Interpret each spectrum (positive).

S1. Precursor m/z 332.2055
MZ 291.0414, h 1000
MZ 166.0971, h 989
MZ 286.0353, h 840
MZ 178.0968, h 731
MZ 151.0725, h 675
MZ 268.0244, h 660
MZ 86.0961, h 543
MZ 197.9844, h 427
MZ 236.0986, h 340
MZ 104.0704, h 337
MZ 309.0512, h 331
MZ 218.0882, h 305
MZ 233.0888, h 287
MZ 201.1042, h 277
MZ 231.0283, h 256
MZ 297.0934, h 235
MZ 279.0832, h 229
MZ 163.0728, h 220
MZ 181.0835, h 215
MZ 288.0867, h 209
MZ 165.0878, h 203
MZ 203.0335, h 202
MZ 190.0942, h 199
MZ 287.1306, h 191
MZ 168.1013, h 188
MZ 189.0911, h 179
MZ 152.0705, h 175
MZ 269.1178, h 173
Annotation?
Tentative composition C16H30NO6+. A better scan would help confirm this. Some main peaks are unassigned, so the spectrum may be mixed. RT = 3.1 min

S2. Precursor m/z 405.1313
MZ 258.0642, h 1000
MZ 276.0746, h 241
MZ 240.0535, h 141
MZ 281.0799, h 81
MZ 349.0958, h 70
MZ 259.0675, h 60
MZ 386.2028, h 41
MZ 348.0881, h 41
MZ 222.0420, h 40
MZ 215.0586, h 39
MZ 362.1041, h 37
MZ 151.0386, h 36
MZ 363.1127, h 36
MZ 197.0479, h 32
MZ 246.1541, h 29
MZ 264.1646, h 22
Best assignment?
Ranked ion formulas (unconfirmed): C16H25N2O8S+, score 0.18. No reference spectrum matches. RT = 3.3 min

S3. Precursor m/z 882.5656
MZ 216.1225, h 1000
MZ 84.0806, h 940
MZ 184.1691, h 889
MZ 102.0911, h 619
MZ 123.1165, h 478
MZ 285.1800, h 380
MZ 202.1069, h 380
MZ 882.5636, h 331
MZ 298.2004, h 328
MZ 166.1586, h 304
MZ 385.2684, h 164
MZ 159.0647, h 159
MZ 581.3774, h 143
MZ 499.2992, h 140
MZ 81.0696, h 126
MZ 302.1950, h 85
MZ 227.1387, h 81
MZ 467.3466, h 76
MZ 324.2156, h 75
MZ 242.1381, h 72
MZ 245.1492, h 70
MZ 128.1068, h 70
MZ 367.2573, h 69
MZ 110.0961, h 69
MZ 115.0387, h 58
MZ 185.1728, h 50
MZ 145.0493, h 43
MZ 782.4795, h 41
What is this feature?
Fragments with one fitting formula: 166.1586 C11H20N+, 159.0647 C7H11O4+, 128.1068 C7H14NO+, 123.1165 C9H15+, 115.0387 C5H7O3+, 110.0961 C7H12N+, 102.0911 C5H12NO+, 84.0806 C5H10N+, 81.0696 C6H9+. Formula: undetermined. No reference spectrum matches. RT = 3.1 min

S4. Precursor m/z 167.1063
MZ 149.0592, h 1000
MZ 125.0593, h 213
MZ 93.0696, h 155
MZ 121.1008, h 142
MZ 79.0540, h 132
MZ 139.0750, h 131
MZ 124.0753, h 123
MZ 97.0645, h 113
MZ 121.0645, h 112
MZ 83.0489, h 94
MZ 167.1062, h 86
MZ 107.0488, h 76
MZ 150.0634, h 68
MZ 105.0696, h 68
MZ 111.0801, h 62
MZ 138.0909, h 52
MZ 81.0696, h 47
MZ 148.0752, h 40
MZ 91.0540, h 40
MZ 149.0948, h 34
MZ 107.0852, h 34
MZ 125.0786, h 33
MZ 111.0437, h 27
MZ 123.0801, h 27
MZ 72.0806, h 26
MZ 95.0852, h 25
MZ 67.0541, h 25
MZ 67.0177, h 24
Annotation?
Composition C10H15O2+; not identified further. A better scan would help confirm this. RT = 3.2 min

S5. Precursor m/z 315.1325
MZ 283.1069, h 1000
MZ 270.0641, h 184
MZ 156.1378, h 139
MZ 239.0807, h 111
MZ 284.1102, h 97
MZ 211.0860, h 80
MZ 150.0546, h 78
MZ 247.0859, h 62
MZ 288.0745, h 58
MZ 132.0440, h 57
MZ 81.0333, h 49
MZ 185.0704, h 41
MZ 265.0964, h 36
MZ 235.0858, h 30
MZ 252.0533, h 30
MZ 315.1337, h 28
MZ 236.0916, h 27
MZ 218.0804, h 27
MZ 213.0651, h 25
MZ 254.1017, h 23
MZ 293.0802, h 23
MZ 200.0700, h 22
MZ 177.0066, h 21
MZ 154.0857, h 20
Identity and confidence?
Tentative composition C17H19N2O4+. Confidence 0.72. RT = 3.1 min.
Annotated peaks: 81.0333: C5H5O+ | 132.0440: C8H6NO+ | 150.0546: C8H8NO2+ | 185.0704: C11H9N2O+ | 211.0860: C13H11N2O+ | 239.0807: C14H11N2O2+ | 247.0859: C16H11N2O+ | 283.1069: C16H15N2O3+ | 315.1337: precursor

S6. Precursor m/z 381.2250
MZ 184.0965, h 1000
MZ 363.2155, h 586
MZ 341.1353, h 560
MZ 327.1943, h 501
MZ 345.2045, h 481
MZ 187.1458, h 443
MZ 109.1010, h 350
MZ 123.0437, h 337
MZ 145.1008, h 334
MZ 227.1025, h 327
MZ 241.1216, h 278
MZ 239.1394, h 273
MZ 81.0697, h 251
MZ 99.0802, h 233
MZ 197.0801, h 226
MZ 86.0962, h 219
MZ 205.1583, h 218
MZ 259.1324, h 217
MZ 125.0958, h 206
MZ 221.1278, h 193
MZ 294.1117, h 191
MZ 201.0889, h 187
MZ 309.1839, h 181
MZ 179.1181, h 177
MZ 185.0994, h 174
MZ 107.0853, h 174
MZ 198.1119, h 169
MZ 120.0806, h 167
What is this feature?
Losses from the precursor: H2O to 363.2155, 2 H2O to 345.2045, 3 H2O to 327.1943. Fragments with one fitting formula: 145.1008 C11H13+, 125.0958 C8H13O+, 123.0437 C7H7O2+, 120.0806 C8H10N+, 109.1010 C8H13+, 107.0853 C8H11+, 99.0802 C6H11O+, 86.0962 C5H12N+, 81.0697 C6H9+. Formula: undetermined. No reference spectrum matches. RT = 3.3 min

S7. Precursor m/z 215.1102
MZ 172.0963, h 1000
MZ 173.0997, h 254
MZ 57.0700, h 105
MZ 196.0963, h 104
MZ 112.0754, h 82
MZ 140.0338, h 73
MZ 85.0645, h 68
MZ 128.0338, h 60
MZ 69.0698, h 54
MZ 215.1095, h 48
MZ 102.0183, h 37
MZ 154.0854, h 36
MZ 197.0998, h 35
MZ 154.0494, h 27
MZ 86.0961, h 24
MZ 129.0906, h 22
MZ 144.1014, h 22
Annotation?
Composition C10H16NO4+; not identified further. What was isolated is the M+1 isotope of that ion. Confidence 0.98. RT = 3.2 min

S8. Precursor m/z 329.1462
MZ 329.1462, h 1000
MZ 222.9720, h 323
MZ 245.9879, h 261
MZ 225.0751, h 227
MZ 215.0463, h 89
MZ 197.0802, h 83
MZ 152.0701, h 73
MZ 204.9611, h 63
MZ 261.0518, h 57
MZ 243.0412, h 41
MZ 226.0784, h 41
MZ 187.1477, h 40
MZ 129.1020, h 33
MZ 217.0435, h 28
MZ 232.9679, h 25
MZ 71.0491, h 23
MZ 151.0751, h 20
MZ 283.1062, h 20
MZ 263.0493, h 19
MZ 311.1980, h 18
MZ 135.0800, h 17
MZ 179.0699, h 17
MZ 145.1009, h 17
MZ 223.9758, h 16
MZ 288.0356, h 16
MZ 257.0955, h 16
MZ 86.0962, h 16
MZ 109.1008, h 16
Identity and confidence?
Composition C16H22N2NaO4+; not identified further. This ion alone may not settle the call. RT = 3.3 min

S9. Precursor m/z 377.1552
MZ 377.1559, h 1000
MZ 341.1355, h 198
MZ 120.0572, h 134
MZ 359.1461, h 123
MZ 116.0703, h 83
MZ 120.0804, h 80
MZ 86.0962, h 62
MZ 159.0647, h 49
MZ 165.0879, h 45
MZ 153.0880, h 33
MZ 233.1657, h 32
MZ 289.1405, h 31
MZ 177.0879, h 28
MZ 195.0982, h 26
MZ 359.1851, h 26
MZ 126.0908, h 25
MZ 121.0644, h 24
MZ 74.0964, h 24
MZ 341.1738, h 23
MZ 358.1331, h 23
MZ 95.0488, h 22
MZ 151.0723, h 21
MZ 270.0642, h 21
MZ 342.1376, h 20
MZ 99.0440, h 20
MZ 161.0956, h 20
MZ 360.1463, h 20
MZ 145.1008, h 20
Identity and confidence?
Fragments with one fitting formula: 159.0647 C7H11O4+, 145.1008 C11H13+, 126.0908 C7H12NO+, 121.0644 C8H9O+, 120.0804 C8H10N+, 116.0703 C5H10NO2+, 99.0440 C5H7O2+, 95.0488 C6H7O+, 86.0962 C5H12N+, 74.0964 C4H12N+. Ranked ion formulas (unconfirmed): C16H29N2O4S2+, score 0.27. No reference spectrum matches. RT = 3.2 min

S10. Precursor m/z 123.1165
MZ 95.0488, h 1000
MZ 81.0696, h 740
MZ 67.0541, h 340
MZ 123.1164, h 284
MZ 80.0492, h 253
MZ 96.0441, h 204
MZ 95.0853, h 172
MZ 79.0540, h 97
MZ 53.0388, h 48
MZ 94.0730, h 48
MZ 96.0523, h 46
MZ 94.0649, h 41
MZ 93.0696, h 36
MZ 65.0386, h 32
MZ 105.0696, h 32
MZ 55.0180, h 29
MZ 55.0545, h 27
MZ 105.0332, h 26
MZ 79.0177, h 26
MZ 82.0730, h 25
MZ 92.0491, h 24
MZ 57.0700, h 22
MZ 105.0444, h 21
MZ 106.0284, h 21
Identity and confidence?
Composition C9H15+; not identified further. RT = 3.2 min

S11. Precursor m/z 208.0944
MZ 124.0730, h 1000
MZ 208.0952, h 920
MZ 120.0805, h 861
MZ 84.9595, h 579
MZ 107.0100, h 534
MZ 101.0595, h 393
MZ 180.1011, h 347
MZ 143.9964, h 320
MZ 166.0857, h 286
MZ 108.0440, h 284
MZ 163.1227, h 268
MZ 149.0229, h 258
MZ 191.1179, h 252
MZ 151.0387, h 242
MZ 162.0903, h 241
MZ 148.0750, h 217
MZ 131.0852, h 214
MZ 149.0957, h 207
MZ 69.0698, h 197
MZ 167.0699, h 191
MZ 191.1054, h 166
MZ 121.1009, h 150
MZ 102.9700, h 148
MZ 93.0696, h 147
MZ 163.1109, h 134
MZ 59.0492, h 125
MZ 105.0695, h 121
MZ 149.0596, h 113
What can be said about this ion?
Tentative composition C9H15NNaO3+. The call may need more than this one scan. Confidence 0.81. RT = 3.1 min.
Annotated peaks: 59.0492: C3H7O+ | 69.0698: C5H9+ | 93.0696: C7H9+ | 101.0595: C5H9O2+ | 105.0695: C8H9+ | 107.0100: C4H4NaO2+ | 108.0440: C6H6NO+ | 120.0805: C8H10N+ | 121.1009: C9H13+ | 124.0730: C5H11NNaO+ | 148.0750: C9H10NO+ | 149.0596: C9H9O2+ | 166.0857: C9H12NO2+ | 167.0699: C9H11O3+ | 208.0952: precursor

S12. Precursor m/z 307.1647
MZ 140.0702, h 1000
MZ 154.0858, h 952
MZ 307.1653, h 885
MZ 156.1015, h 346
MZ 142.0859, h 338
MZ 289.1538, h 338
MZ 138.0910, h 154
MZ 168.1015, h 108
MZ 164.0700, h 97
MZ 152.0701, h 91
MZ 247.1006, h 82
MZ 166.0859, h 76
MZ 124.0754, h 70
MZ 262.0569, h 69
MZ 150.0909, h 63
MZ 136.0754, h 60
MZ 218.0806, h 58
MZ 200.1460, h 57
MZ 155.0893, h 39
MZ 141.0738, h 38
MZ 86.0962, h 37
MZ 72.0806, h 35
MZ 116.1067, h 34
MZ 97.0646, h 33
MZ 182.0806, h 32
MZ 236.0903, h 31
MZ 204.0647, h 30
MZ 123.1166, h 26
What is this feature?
Composition C16H23N2O4+; not identified further. A better scan would help confirm this. Confidence 0.90. RT = 3.3 min.
Annotated peaks: 124.0754: C7H10NO+ | 136.0754: C8H10NO+ | 138.0910: C8H12NO+ | 140.0702: C7H10NO2+ | 142.0859: C7H12NO2+ | 150.0909: C9H12NO+ | 152.0701: C8H10NO2+ | 154.0858: C8H12NO2+ | 156.1015: C8H14NO2+ | 164.0700: C9H10NO2+ | 166.0859: C9H12NO2+ | 168.1015: C9H14NO2+ | 218.0806: C12H12NO3+ | 289.1538: C16H21N2O3+ | 307.1653: precursor

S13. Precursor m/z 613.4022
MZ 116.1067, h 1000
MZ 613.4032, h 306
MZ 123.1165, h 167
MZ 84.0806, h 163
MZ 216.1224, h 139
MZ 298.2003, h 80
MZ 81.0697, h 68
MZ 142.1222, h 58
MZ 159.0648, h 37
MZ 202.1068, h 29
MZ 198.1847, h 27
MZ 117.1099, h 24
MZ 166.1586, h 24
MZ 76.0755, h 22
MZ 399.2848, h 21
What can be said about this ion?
Tentative composition C32H57N2O9+. Confidence 0.78. RT = 3.2 min.
Annotated peaks: 81.0697: C6H9+ | 84.0806: C5H10N+ | 116.1067: C6H14NO+ | 123.1165: C9H15+ | 142.1222: C8H16NO+ | 216.1224: C10H18NO4+ | 298.2003: C16H28NO4+ | 613.4032: precursor

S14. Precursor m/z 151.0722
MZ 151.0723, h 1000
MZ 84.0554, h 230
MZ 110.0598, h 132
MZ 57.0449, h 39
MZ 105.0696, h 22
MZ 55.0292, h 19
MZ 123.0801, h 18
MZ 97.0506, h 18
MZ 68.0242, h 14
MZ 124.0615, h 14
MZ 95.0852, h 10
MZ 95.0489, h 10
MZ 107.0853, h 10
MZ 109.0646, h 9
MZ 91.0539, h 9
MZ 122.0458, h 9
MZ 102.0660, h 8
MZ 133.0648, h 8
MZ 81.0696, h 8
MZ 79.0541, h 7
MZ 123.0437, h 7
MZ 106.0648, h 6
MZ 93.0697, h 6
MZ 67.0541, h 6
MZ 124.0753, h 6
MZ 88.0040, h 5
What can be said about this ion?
Fragments with one fitting formula: 110.0598 C6H8NO+, 97.0506 C3H5N4+, 84.0554 C3H6N3+, 68.0242 C2H2N3+, 57.0449 C2H5N2+. Formula: undetermined. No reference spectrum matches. RT = 3.1 min

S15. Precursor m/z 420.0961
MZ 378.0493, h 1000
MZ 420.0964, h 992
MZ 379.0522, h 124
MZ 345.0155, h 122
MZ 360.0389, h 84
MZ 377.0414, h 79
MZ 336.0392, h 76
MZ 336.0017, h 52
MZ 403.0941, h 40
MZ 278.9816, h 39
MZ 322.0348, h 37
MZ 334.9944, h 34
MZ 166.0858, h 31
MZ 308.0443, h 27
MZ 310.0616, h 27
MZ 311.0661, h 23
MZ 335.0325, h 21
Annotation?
Probably not a sample metabolite as such: iron adduct ion, FeC18H24N2O6+. Confidence 0.83. RT = 3.3 min

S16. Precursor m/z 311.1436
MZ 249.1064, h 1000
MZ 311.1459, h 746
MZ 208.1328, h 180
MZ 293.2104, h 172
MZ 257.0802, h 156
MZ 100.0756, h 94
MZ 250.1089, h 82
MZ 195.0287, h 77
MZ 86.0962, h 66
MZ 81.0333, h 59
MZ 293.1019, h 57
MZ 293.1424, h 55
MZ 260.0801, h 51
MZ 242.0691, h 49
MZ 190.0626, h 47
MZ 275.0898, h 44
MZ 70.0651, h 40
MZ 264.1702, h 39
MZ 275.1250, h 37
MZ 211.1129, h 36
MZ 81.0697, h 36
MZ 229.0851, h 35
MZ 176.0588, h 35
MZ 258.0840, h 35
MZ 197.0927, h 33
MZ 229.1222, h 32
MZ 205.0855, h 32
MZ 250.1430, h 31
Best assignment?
Fragments with one fitting formula: 100.0756 C5H10NO+, 86.0962 C5H12N+, 81.0333 C5H5O+. Formula: undetermined. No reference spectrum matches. RT = 3.0 min

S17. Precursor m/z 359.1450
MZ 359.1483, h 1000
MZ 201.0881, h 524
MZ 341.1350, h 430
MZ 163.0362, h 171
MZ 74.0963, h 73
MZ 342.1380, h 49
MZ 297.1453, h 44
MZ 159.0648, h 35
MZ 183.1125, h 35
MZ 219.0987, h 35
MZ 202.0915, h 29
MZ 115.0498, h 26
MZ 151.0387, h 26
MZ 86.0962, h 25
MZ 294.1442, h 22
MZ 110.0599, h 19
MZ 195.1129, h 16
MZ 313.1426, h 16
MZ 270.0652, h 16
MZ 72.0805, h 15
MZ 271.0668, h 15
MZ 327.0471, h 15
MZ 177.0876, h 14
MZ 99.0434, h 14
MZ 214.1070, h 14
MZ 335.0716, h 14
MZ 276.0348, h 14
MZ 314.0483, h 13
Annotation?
Losses from the precursor: H2O to 341.1350. Ranked ion formulas (unconfirmed): C16H19N6O4+, score 0.81. If right, neutral C16H18N6O4, [M+H]+. If C16H19N6O4+: fragments: 341.1350 C16H17N6O3+, 297.1453 C15H17N6O+, 219.0987 C9H11N6O+, 201.0881 C9H9N6+, 183.1125 C9H15N2O2+, 159.0648 C7H11O4+, 151.0387 C8H7O3+, 115.0498 C4H7N2O2+, 86.0962 C5H12N+, 74.0963 C4H12N+. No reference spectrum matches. RT = 3.1 min

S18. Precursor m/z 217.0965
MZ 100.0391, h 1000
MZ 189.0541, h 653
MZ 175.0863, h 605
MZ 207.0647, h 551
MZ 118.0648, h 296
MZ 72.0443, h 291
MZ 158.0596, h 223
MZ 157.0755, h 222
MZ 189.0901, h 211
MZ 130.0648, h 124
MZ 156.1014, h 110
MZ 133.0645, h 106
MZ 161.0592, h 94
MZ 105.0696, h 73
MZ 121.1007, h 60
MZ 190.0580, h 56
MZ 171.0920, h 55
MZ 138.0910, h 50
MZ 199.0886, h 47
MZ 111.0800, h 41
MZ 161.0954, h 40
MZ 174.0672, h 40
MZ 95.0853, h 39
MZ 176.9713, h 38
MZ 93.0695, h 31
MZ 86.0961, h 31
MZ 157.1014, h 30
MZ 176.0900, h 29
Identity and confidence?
Tentatively N-Acetyl-beta-oxotryptamine, CC(=O)NCC(=O)c1c[nH]c2ccccc12 (C12H12N2O2, [M+H]+). Likely class: Indoles and derivatives. Confidence 0.69. RT = 3.1 min.
Annotated peaks: 72.0443: C3H6NO+ | 100.0391: C4H6NO2+ | 105.0696: C8H9+ | 118.0648: C8H8N+ | 121.1007: C9H13+ | 130.0648: C9H8N+ | 133.0645: C9H9O+ | 157.0755: C10H9N2+ | 158.0596: C10H8NO+ | 161.0592: C10H9O2+ | 161.0954: C11H13O+ | 171.0920: C11H11N2+ | 175.0863: C10H11N2O+
Ranked candidates for C12H12N2O2 [M+H]+: 0.69 N-Acetyl-beta-oxotryptamine, CC(=O)NCC(=O)c1c[nH]c2ccccc12 | 0.04 N-[(1S)-1-(1H-indol-3-yl)-2-oxoethyl]acetamide, CC(=O)NC(C=O)c1c[nH]c2ccccc12 | 0.27 something else

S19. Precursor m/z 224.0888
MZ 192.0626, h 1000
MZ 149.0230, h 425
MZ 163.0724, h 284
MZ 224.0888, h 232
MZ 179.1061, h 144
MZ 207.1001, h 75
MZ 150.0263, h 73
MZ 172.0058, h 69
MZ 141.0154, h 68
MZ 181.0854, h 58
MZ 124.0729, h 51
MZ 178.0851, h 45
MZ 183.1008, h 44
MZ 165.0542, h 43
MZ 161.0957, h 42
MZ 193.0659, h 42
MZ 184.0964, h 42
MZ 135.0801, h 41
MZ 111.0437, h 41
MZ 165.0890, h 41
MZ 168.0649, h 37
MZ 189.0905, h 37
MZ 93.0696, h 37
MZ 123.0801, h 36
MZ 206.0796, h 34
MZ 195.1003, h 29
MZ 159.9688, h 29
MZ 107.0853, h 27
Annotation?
Tentative composition C9H15NNaO4+. A better scan would help confirm this. Confidence 0.79. RT = 3.2 min.
Annotated peaks: 111.0437: C6H7O2+ | 124.0729: C5H11NNaO+ | 135.0801: C9H11O+ | 141.0154: C4H6NaO4+ | 163.0724: C8H12NaO2+ | 165.0542: C9H9O3+ | 165.0890: C8H14NaO2+ | 184.0964: C9H14NO3+ | 192.0626: C8H11NNaO3+ | 224.0888: precursor

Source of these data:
Sample origin: Alternaria
MS platform: Q Exactive
Method: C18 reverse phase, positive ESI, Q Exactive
Time: 3 weeks
Material: fungal culture extract
Extract: ethyl acetate
Dataset: Chemical and Genetic Fungal Diversity
